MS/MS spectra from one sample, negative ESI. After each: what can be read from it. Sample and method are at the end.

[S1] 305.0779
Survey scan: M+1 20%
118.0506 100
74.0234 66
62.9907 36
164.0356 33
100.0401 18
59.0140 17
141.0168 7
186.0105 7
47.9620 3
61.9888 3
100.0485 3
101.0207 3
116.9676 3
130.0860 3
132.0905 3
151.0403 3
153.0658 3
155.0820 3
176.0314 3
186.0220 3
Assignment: Low-mass fragments fit 118.0506 C4H8NO3-, 100.0401 C4H6NO2-, 74.0234 C2H4NO2-, 59.0140 C2H3O2-. It comes off at 6.0 min.

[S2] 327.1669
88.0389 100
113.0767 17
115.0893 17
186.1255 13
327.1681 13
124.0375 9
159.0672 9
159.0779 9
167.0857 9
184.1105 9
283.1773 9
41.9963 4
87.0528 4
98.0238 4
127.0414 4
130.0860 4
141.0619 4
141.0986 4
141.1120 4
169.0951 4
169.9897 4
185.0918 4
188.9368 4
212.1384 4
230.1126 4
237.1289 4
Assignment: Ion C14H23N4O5-, likely [M-H]- of C14H24N4O5; structure open. It comes off at 6.0 min.
Peak formulas, by exact mass: 98.0238 C4H4NO2-; 159.0779 C6H11N2O3-; 185.0918 C8H13N2O3-; 186.1255 C8H16N3O2-; 212.1384 C10H18N3O2-; 230.1126 C9H16N3O4- (C5H7NO lost); 283.1773 C13H23N4O3- (CO2 lost); 327.1681 C14H23N4O5- (precursor)

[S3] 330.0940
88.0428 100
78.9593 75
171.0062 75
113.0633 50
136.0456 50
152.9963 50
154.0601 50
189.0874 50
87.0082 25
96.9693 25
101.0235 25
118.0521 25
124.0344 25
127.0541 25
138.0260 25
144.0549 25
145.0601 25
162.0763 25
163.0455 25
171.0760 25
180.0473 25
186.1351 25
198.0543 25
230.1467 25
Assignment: Losses from the precursor: C6H8O6 to 154.0601. Low-mass fragments fit 87.0082 C3H3O3-. The spectrum may be mixed. It comes off at 6.0 min.

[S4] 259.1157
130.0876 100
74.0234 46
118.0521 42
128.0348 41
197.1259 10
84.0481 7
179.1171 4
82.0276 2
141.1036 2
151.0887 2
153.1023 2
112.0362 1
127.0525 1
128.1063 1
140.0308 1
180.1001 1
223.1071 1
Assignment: Low-mass fragments fit 74.0234 C2H4NO2-. It comes off at 6.0 min.

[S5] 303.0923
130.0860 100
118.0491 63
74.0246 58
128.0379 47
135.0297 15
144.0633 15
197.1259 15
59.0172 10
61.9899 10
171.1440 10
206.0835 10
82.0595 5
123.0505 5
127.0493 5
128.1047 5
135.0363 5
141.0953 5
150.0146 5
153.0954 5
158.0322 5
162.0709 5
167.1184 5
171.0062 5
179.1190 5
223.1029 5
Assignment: Low-mass fragments fit 74.0246 C2H4NO2-. Ranked ion formulas (unconfirmed): C14H15N4O2S- (score 0.35, explains 69%). It comes off at 6.0 min.

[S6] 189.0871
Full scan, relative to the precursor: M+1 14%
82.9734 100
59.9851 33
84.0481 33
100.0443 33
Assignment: Ion formula probably C7H13N2O4-. A better scan would help confirm this. Much of the strong signal is not assigned to this ion. It comes off at 6.0 min.

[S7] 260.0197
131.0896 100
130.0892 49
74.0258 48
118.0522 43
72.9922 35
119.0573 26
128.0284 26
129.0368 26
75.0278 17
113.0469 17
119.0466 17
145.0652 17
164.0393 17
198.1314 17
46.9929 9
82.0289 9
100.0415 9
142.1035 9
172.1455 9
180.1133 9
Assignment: Low-mass fragments fit 100.0415 C4H6NO2-, 74.0258 C2H4NO2-, 72.9922 C2HO3-. The spectrum may be mixed. It comes off at 6.0 min.

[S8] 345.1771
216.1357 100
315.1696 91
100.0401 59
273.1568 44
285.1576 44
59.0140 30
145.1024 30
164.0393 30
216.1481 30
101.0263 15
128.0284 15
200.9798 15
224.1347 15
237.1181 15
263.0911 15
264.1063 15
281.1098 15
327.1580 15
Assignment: Ion formula probably C14H25N4O6-. This ion alone may not settle the call. It comes off at 6.0 min.
Peak formulas, by exact mass: 59.0140 C2H3O2-; 100.0401 C4H6NO2-; 145.1024 C11H13-; 216.1357 C9H18N3O3-; 237.1181 C7H17N4O5-; 273.1568 C11H21N4O4- (C3H4O2 lost); 285.1576 C12H21N4O4- (C2H4O2 lost)

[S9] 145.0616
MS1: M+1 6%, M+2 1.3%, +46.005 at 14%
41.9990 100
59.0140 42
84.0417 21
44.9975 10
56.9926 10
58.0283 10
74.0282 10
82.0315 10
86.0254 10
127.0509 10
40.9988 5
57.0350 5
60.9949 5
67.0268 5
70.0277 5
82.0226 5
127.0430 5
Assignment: The ion is C5H9N2O3-. A better scan would help confirm this. It comes off at 6.1 min.
Peak formulas, by exact mass: 41.9990 CNO-; 44.9975 CHO2-; 57.0350 C3H5O- (C2H4N2O2 lost); 59.0140 C2H3O2- (C3H6N2O lost); 86.0254 C3H4NO2- (C2H5NO lost); 127.0509 C5H7N2O2- (H2O lost)
Ranked candidates for C5H10N2O3 [M-H]-: Glycyl-Alanine, CC(NC(=O)CN)C(=O)O (11%); 2-acetamido-3-hydroxypropanamide, CC(=O)NC(CO)C(N)=O (3%); something else (86%)

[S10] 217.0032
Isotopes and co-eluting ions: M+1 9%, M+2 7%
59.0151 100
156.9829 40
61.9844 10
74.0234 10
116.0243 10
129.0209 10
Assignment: Losses from the precursor: C2H4O2 to 156.9829. Low-mass fragments fit 74.0234 C2H4NO2-. It comes off at 6.1 min.

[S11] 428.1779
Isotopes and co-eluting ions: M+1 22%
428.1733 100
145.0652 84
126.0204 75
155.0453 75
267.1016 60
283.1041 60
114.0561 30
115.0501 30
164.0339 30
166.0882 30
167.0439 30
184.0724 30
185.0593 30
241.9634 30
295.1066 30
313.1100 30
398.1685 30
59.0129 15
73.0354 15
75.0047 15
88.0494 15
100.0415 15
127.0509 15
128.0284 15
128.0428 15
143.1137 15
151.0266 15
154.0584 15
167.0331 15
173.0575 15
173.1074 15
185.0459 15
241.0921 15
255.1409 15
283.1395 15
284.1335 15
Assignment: Losses from the precursor: CH2O to 398.1685. Low-mass fragments fit 126.0204 C5H4NO3-, 115.0501 C4H7N2O2-, 114.0561 C5H8NO2-, 100.0415 C4H6NO2-, 59.0129 C2H3O2-. Ranked ion formulas (unconfirmed): C17H26N5O8- (score 0.10, explains 87%). It comes off at 6.1 min.

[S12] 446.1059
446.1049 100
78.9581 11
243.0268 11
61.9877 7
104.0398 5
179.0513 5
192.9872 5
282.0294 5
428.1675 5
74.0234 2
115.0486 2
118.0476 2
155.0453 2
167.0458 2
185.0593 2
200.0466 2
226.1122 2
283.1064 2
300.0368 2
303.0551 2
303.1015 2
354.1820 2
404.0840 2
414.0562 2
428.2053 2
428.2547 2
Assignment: Losses from the precursor: C8H13NO5 to 243.0268. Low-mass fragments fit 74.0234 C2H4NO2-. It comes off at 6.1 min.

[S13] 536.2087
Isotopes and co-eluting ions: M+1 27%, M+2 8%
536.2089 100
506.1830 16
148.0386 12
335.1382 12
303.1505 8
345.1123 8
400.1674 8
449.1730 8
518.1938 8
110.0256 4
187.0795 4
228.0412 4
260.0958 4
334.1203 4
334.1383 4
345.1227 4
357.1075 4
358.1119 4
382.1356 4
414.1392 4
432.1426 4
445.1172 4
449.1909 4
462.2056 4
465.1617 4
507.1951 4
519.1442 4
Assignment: Losses from the precursor: C2H2O3 to 462.2056. Low-mass fragments fit 110.0256 C5H4NO2-. It comes off at 6.1 min.

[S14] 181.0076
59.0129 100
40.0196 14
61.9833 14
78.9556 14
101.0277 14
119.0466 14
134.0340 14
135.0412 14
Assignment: Low-mass fragments fit 40.0196 C2H2N-. The spectrum may be mixed. It comes off at 6.1 min.

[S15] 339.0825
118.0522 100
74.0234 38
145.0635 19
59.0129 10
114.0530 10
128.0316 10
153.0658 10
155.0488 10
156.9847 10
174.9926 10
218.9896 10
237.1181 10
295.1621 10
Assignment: Low-mass fragments fit 74.0234 C2H4NO2-, 59.0129 C2H3O2-. The spectrum may be mixed. It comes off at 6.1 min.

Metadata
Source: Homo sapiens
Instrument: ABI Sciex 6600 TripleTOF
Preparation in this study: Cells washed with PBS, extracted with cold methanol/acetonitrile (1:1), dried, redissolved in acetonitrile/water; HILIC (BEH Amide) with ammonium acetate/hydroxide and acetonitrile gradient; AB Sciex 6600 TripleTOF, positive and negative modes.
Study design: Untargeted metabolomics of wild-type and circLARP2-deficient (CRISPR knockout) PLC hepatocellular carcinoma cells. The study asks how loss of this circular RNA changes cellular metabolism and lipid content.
Run details: genotype: wild type; material: Cultured cells; strain: PLC/PRF/5 (PLC) hepatocellular carcinoma cell line; chromatography: HILIC; ACQUITY UPLC BEH Amide (100 x 2.1mm,1.7um)
Study: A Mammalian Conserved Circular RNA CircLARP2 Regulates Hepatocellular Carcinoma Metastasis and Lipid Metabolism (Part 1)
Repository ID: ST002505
